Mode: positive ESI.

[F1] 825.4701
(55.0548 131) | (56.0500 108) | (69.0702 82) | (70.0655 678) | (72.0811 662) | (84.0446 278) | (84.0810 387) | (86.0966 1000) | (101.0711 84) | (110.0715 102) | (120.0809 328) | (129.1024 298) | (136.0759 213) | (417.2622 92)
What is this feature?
Small ions: 136.0759 C8H10NO+, 129.1024 C6H13N2O+, 120.0809 C8H10N+, 110.0715 C5H8N3+, 101.0711 C4H9N2O+, 86.0966 C5H12N+, 84.0810 C5H10N+, 84.0446 C4H6NO+, 72.0811 C4H10N+, 70.0655 C4H8N+, 69.0702 C5H9+, 56.0500 C3H6N+, 55.0548 C4H7+. No confident formula. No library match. Eluted at 4.6 min.

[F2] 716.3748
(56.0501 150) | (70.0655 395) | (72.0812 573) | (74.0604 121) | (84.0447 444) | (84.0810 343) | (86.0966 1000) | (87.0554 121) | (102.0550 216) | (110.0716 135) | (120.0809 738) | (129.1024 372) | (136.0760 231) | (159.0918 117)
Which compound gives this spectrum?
Small ions: 159.0918 C10H11N2+, 136.0760 C8H10NO+, 129.1024 C6H13N2O+, 120.0809 C8H10N+, 110.0716 C5H8N3+, 102.0550 C4H8NO2+, 87.0554 C3H7N2O+, 86.0966 C5H12N+, 84.0810 C5H10N+, 84.0447 C4H6NO+, 74.0604 C3H8NO+, 72.0812 C4H10N+, 70.0655 C4H8N+, 56.0501 C3H6N+. Ranked ion formulas (unconfirmed): C37H54N3O11+ 0.13. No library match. Eluted at 4.2 min.

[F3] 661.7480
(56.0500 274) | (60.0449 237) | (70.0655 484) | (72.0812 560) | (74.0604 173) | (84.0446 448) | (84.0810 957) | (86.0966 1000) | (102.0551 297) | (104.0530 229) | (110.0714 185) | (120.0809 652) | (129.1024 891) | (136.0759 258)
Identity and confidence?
Small ions: 136.0759 C8H10NO+, 129.1024 C6H13N2O+, 120.0809 C8H10N+, 110.0714 C5H8N3+, 102.0551 C4H8NO2+, 86.0966 C5H12N+, 84.0810 C5H10N+, 84.0446 C4H6NO+, 74.0604 C3H8NO+, 72.0812 C4H10N+, 70.0655 C4H8N+, 60.0449 C2H6NO+, 56.0500 C3H6N+. No confident formula. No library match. Eluted at 3.7 min.

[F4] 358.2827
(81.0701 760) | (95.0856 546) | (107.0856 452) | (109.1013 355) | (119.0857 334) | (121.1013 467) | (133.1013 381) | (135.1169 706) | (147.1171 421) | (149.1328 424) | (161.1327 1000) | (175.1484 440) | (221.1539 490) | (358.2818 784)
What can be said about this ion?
Small ions: 161.1327 C12H17+, 149.1328 C11H17+, 147.1171 C11H15+, 135.1169 C10H15+, 133.1013 C10H13+, 121.1013 C9H13+, 119.0857 C9H11+, 109.1013 C8H13+, 107.0856 C8H11+, 95.0856 C7H11+, 81.0701 C6H9+. No confident formula. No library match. Eluted at 5.1 min.

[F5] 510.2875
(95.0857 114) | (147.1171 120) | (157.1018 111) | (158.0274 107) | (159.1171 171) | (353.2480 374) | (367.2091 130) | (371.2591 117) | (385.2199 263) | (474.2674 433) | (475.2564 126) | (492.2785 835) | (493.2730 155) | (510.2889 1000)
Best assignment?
Ion formula probably C27H44NO6S+. A better scan would help confirm this. (p = 0.84). Eluted at 4.2 min.
Assigned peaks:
- 510.2889 C27H44NO6S+ (precursor)
- 492.2785 C27H42NO5S+ (loss of H2O)
- 474.2674 C27H40NO4S+ (loss of 2 H2O)
- 385.2199 C24H33O2S+
- 371.2591 C24H35O3+
- 367.2091 C24H31OS+
- 353.2480 C24H33O2+
- 159.1171 C12H15+
- 158.0274 C6H8NO2S+
- 157.1018 C12H13+
- 147.1171 C11H15+
- 95.0857 C7H11+

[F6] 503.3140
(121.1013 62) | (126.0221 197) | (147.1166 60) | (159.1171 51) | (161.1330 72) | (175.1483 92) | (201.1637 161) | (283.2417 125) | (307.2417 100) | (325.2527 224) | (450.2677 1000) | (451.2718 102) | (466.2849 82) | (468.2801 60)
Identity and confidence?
Tentatively CC(CC(=O)NCCS(=O)(=O)O)C1CCC2C3C(O)CC4CC(O)CCC4(C)C3CCC12C (C25H43NO6S, [M+NH4]+). Class: Steroids and steroid derivatives. (p = 0.60). Eluted at 4.1 min.
Possible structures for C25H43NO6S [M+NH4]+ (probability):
- CC(CC(=O)NCCS(=O)(=O)O)C1CCC2C3C(O)CC4CC(O)CCC4(C)C3CCC12C (60%)
- CC(CC(=O)NCCS(=O)(=O)O)C1CCC2C1C(C)CC1C2C(O)CC2CC(O)CCC21C (8%)
- something else (32%)
Assigned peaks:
- 468.2801 C25H42NO5S+ (loss of H2O + NH3)
- 450.2677 C25H40NO4S+ (loss of 2 H2O + NH3)
- 325.2527 C23H33O+
- 201.1637 C15H21+
- 175.1483 C13H19+
- 161.1330 C12H17+
- 159.1171 C12H15+
- 147.1166 C11H15+
- 126.0221 C2H8NO3S+
- 121.1013 C9H13+

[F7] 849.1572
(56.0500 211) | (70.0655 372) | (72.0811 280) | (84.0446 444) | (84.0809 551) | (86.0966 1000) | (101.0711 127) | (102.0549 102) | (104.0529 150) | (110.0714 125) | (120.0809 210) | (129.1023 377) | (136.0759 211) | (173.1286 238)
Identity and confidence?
Small ions: 173.1286 C8H17N2O2+, 136.0759 C8H10NO+, 129.1023 C6H13N2O+, 120.0809 C8H10N+, 110.0714 C5H8N3+, 102.0549 C4H8NO2+, 101.0711 C4H9N2O+, 86.0966 C5H12N+, 84.0809 C5H10N+, 84.0446 C4H6NO+, 72.0811 C4H10N+, 70.0655 C4H8N+, 56.0500 C3H6N+. No confident formula. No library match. Eluted at 4.6 min.

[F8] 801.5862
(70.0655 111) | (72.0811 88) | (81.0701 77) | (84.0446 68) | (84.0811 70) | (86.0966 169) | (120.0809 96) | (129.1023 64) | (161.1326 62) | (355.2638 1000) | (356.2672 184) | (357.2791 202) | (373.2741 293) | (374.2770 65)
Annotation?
Small ions: 161.1326 C12H17+, 129.1023 C6H13N2O+, 120.0809 C8H10N+, 86.0966 C5H12N+, 84.0811 C5H10N+, 84.0446 C4H6NO+, 81.0701 C6H9+, 72.0811 C4H10N+, 70.0655 C4H8N+. No confident formula. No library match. Eluted at 5.1 min.

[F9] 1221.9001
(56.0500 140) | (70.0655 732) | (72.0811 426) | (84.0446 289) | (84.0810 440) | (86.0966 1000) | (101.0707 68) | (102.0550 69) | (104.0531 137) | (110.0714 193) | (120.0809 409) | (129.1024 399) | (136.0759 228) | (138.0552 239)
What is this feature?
Small ions: 138.0552 C7H8NO2+, 136.0759 C8H10NO+, 129.1024 C6H13N2O+, 120.0809 C8H10N+, 110.0714 C5H8N3+, 102.0550 C4H8NO2+, 101.0707 C4H9N2O+, 86.0966 C5H12N+, 84.0810 C5H10N+, 84.0446 C4H6NO+, 72.0811 C4H10N+, 70.0655 C4H8N+, 56.0500 C3H6N+. No confident formula. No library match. Eluted at 5.1 min.

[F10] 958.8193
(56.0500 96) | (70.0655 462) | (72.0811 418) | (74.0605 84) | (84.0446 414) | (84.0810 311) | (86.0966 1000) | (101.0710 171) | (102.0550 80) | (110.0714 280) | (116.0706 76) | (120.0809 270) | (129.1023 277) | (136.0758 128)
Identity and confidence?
Small ions: 136.0758 C8H10NO+, 129.1023 C6H13N2O+, 120.0809 C8H10N+, 116.0706 C5H10NO2+, 110.0714 C5H8N3+, 102.0550 C4H8NO2+, 101.0710 C4H9N2O+, 86.0966 C5H12N+, 84.0810 C5H10N+, 84.0446 C4H6NO+, 74.0605 C3H8NO+, 72.0811 C4H10N+, 70.0655 C4H8N+, 56.0500 C3H6N+. No confident formula. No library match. Eluted at 4.8 min.

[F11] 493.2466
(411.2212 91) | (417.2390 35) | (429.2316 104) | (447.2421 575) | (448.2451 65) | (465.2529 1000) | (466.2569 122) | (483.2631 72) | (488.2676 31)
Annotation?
Neutral losses: CO to 465.2529, CH2O2 to 447.2421, CH2O2 + H2O to 429.2316. Ranked ion formulas (unconfirmed): C24H37N4O5S+ 0.10. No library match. Eluted at 5.0 min.

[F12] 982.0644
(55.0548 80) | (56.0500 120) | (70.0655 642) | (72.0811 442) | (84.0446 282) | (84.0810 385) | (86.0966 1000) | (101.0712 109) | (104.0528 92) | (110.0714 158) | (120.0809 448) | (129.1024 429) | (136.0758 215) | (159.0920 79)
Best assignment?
Small ions: 159.0920 C10H11N2+, 136.0758 C8H10NO+, 129.1024 C6H13N2O+, 120.0809 C8H10N+, 110.0714 C5H8N3+, 101.0712 C4H9N2O+, 86.0966 C5H12N+, 84.0810 C5H10N+, 84.0446 C4H6NO+, 72.0811 C4H10N+, 70.0655 C4H8N+, 56.0500 C3H6N+, 55.0548 C4H7+. No confident formula. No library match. Eluted at 5.1 min.

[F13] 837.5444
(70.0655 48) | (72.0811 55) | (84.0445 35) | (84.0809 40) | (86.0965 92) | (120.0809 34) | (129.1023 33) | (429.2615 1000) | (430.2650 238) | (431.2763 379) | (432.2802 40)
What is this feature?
Ion formula probably C48H78NaO10+. (p = 0.59). Eluted at 4.8 min.
Possible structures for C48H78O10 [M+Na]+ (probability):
- CC(CCC(=O)OC1(O)CCC2(C)C(CC(O)C3C2CC(O)C2(C)C(C(C)CCC(=O)O)CCC32)C1)C1CCC2C3C(O)CC4CC(O)CCC4(C)C3CC(O)C12C (in silico) (17%)
- something else (83%)
Assigned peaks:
- 431.2763 C24H40NaO5+
- 429.2615 C24H38NaO5+

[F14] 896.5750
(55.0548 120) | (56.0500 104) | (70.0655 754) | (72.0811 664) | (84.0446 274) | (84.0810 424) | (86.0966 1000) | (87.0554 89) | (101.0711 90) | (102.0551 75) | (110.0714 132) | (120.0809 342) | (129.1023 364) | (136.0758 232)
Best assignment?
Small ions: 136.0758 C8H10NO+, 129.1023 C6H13N2O+, 120.0809 C8H10N+, 110.0714 C5H8N3+, 102.0551 C4H8NO2+, 101.0711 C4H9N2O+, 87.0554 C3H7N2O+, 86.0966 C5H12N+, 84.0810 C5H10N+, 84.0446 C4H6NO+, 72.0811 C4H10N+, 70.0655 C4H8N+, 56.0500 C3H6N+, 55.0548 C4H7+. No confident formula. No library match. Eluted at 4.6 min.

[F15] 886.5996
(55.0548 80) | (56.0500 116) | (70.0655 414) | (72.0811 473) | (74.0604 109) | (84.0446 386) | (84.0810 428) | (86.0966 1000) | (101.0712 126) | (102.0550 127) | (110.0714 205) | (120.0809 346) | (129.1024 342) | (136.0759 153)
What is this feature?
Small ions: 136.0759 C8H10NO+, 129.1024 C6H13N2O+, 120.0809 C8H10N+, 110.0714 C5H8N3+, 102.0550 C4H8NO2+, 101.0712 C4H9N2O+, 86.0966 C5H12N+, 84.0810 C5H10N+, 84.0446 C4H6NO+, 74.0604 C3H8NO+, 72.0811 C4H10N+, 70.0655 C4H8N+, 56.0500 C3H6N+, 55.0548 C4H7+. No confident formula. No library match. Eluted at 4.8 min.

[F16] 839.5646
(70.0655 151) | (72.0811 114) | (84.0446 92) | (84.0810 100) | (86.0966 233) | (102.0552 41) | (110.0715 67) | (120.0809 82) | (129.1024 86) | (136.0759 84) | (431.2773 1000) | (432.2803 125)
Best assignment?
Small ions: 136.0759 C8H10NO+, 129.1024 C6H13N2O+, 120.0809 C8H10N+, 110.0715 C5H8N3+, 86.0966 C5H12N+, 84.0810 C5H10N+, 84.0446 C4H6NO+, 72.0811 C4H10N+, 70.0655 C4H8N+. No confident formula. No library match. Eluted at 4.5 min.

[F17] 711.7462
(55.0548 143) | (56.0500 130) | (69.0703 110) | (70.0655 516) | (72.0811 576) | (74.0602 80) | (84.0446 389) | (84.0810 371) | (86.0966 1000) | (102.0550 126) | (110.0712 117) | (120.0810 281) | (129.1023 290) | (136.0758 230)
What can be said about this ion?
Small ions: 136.0758 C8H10NO+, 129.1023 C6H13N2O+, 120.0810 C8H10N+, 110.0712 C5H8N3+, 102.0550 C4H8NO2+, 86.0966 C5H12N+, 84.0810 C5H10N+, 84.0446 C4H6NO+, 74.0602 C3H8NO+, 72.0811 C4H10N+, 70.0655 C4H8N+, 69.0703 C5H9+, 56.0500 C3H6N+, 55.0548 C4H7+. Ranked ion formulas (unconfirmed): C49H95N2+ 0.10. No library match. Eluted at 4.6 min.

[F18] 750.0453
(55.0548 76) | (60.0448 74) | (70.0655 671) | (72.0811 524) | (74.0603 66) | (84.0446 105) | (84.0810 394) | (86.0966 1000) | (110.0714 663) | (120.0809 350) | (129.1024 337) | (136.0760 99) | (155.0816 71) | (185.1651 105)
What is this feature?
Small ions: 155.0816 C7H11N2O2+, 136.0760 C8H10NO+, 129.1024 C6H13N2O+, 120.0809 C8H10N+, 110.0714 C5H8N3+, 86.0966 C5H12N+, 84.0810 C5H10N+, 84.0446 C4H6NO+, 74.0603 C3H8NO+, 72.0811 C4H10N+, 70.0655 C4H8N+, 60.0448 C2H6NO+, 55.0548 C4H7+. No confident formula. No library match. Eluted at 4.4 min.

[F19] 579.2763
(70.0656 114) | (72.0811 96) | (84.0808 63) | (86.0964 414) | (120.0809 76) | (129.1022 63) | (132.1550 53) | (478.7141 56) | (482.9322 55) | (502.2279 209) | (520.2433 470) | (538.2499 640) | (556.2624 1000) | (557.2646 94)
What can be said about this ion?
Small ions: 129.1022 C6H13N2O+, 120.0809 C8H10N+, 86.0964 C5H12N+, 84.0808 C5H10N+, 72.0811 C4H10N+, 70.0656 C4H8N+. No confident formula. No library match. Eluted at 4.3 min.

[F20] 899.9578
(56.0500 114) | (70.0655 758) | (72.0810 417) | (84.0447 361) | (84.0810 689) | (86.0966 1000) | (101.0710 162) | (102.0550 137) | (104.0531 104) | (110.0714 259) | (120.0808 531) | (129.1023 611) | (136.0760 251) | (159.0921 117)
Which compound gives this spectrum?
Small ions: 159.0921 C10H11N2+, 136.0760 C8H10NO+, 129.1023 C6H13N2O+, 120.0808 C8H10N+, 110.0714 C5H8N3+, 102.0550 C4H8NO2+, 101.0710 C4H9N2O+, 86.0966 C5H12N+, 84.0810 C5H10N+, 84.0447 C4H6NO+, 72.0810 C4H10N+, 70.0655 C4H8N+, 56.0500 C3H6N+. No confident formula. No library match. Eluted at 4.1 min.

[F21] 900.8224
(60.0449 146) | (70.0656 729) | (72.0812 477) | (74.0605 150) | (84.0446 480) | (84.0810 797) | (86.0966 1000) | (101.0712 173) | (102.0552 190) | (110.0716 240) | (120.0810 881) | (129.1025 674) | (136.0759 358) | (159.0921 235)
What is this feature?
Small ions: 159.0921 C10H11N2+, 136.0759 C8H10NO+, 129.1025 C6H13N2O+, 120.0810 C8H10N+, 110.0716 C5H8N3+, 102.0552 C4H8NO2+, 101.0712 C4H9N2O+, 86.0966 C5H12N+, 84.0810 C5H10N+, 84.0446 C4H6NO+, 74.0605 C3H8NO+, 72.0812 C4H10N+, 70.0656 C4H8N+, 60.0449 C2H6NO+. No confident formula. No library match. Eluted at 3.9 min.

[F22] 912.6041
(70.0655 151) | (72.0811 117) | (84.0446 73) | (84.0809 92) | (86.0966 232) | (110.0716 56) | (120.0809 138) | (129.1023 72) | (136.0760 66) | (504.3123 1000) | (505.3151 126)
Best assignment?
Small ions: 136.0760 C8H10NO+, 129.1023 C6H13N2O+, 120.0809 C8H10N+, 110.0716 C5H8N3+, 86.0966 C5H12N+, 84.0809 C5H10N+, 84.0446 C4H6NO+, 72.0811 C4H10N+, 70.0655 C4H8N+. No confident formula. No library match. Eluted at 5.1 min.

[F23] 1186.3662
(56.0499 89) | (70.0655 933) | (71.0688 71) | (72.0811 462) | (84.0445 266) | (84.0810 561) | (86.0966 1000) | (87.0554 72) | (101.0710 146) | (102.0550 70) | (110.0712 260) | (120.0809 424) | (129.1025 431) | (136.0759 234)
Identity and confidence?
Small ions: 136.0759 C8H10NO+, 129.1025 C6H13N2O+, 120.0809 C8H10N+, 110.0712 C5H8N3+, 102.0550 C4H8NO2+, 101.0710 C4H9N2O+, 87.0554 C3H7N2O+, 86.0966 C5H12N+, 84.0810 C5H10N+, 84.0445 C4H6NO+, 72.0811 C4H10N+, 70.0655 C4H8N+, 56.0499 C3H6N+. No confident formula. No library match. Eluted at 4.6 min.

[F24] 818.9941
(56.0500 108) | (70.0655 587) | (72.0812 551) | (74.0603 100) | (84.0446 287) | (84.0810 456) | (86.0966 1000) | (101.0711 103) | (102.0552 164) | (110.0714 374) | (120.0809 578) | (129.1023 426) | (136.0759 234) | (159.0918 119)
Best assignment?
Small ions: 159.0918 C10H11N2+, 136.0759 C8H10NO+, 129.1023 C6H13N2O+, 120.0809 C8H10N+, 110.0714 C5H8N3+, 102.0552 C4H8NO2+, 101.0711 C4H9N2O+, 86.0966 C5H12N+, 84.0810 C5H10N+, 84.0446 C4H6NO+, 74.0603 C3H8NO+, 72.0812 C4H10N+, 70.0655 C4H8N+, 56.0500 C3H6N+. No confident formula. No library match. Eluted at 4.4 min.

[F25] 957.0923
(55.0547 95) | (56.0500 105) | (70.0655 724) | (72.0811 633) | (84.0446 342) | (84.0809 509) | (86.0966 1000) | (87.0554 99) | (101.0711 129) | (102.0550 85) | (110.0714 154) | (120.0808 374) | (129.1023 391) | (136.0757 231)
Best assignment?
Small ions: 136.0757 C8H10NO+, 129.1023 C6H13N2O+, 120.0808 C8H10N+, 110.0714 C5H8N3+, 102.0550 C4H8NO2+, 101.0711 C4H9N2O+, 87.0554 C3H7N2O+, 86.0966 C5H12N+, 84.0809 C5H10N+, 84.0446 C4H6NO+, 72.0811 C4H10N+, 70.0655 C4H8N+, 56.0500 C3H6N+, 55.0547 C4H7+. No confident formula. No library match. Eluted at 4.6 min.

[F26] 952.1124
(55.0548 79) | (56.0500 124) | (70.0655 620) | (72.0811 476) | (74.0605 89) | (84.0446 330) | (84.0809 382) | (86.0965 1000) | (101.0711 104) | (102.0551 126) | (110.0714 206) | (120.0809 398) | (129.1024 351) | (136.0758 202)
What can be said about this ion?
Small ions: 136.0758 C8H10NO+, 129.1024 C6H13N2O+, 120.0809 C8H10N+, 110.0714 C5H8N3+, 102.0551 C4H8NO2+, 101.0711 C4H9N2O+, 86.0965 C5H12N+, 84.0809 C5H10N+, 84.0446 C4H6NO+, 74.0605 C3H8NO+, 72.0811 C4H10N+, 70.0655 C4H8N+, 56.0500 C3H6N+, 55.0548 C4H7+. No confident formula. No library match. Eluted at 5.0 min.

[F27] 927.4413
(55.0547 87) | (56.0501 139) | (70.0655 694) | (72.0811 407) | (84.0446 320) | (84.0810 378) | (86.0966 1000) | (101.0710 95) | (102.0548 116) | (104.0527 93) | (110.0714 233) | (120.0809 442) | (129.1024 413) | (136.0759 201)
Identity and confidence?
Small ions: 136.0759 C8H10NO+, 129.1024 C6H13N2O+, 120.0809 C8H10N+, 110.0714 C5H8N3+, 102.0548 C4H8NO2+, 101.0710 C4H9N2O+, 86.0966 C5H12N+, 84.0810 C5H10N+, 84.0446 C4H6NO+, 72.0811 C4H10N+, 70.0655 C4H8N+, 56.0501 C3H6N+, 55.0547 C4H7+. No confident formula. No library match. Eluted at 5.1 min.

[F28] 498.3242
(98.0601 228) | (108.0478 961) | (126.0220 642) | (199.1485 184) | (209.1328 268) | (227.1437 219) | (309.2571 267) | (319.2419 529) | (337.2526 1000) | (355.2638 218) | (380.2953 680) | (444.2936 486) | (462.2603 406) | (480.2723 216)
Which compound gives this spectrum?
Tentatively CC(CCC(=O)NCCS(C)=O)C1CCC2C3C(O)CC4CC(O)CCC4(C)C3CC(O)C12C (C27H47NO5S, [M+H]+). (p = 0.56). Eluted at 4.3 min.
Possible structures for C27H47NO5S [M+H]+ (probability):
- CC(CCC(=O)NCCS(C)=O)C1CCC2C3C(O)CC4CC(O)CCC4(C)C3CC(O)C12C (56%)
- something else (44%)
Assigned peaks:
- 444.2936 C27H42NO2S+ (loss of 3 H2O)
- 380.2953 C26H38NO+
- 355.2638 C24H35O2+
- 337.2526 C24H33O+
- 319.2419 C24H31+
- 227.1437 C16H19O+
- 209.1328 C16H17+
- 199.1485 C15H19+
- 126.0220 C2H8NO3S+
- 108.0478 C3H10NOS+
- 98.0601 C5H8NO+

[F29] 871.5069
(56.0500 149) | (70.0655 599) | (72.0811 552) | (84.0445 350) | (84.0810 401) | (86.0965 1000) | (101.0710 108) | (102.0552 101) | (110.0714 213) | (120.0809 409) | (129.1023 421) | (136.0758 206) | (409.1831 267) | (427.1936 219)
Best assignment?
Small ions: 136.0758 C8H10NO+, 129.1023 C6H13N2O+, 120.0809 C8H10N+, 110.0714 C5H8N3+, 102.0552 C4H8NO2+, 101.0710 C4H9N2O+, 86.0965 C5H12N+, 84.0810 C5H10N+, 84.0445 C4H6NO+, 72.0811 C4H10N+, 70.0655 C4H8N+, 56.0500 C3H6N+. No confident formula. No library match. Eluted at 5.0 min.
